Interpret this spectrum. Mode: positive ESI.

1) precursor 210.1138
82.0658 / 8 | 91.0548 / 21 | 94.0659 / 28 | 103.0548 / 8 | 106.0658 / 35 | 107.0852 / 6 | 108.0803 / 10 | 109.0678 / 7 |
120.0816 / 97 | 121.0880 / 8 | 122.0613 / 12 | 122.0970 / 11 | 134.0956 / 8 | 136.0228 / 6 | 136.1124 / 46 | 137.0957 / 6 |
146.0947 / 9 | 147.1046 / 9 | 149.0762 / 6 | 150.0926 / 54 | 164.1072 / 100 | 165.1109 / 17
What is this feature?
Likely formula C11H15NO3 ([M+H]+, ion C11H16NO3+). RT 3.3 min.
Peaks: 164.1072 C10H14NO+ (CH2O2 lost); 150.0926 C9H12NO+ (C2H4O2 lost); 136.1124 C9H14N+ (C2H2O3 lost); 122.0970 C8H12N+ (C3H4O3 lost); 122.0613 C7H8NO+ (C4H8O2 lost); 120.0816 C8H10N+ (C3H6O3 lost); 107.0852 C8H11+ (C3H5NO3 lost); 106.0658 C7H8N+ (C4H8O3 lost); 103.0548 C8H7+ (C3H9NO3 lost); 94.0659 C6H8N+ (C5H8O3 lost); 91.0548 C7H7+ (C4H9NO3 lost); 82.0658 C5H8N+ (C6H8O3 lost)

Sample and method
Sample origin: Ochroconis constricta
Mass spectrometer: impact HD
Study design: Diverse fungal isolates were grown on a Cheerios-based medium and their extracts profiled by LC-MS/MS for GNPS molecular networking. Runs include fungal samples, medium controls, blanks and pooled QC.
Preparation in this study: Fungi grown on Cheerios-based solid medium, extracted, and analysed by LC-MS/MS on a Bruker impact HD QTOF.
This injection: medium: Cheerios-based medium; material: fungal culture extract
Study: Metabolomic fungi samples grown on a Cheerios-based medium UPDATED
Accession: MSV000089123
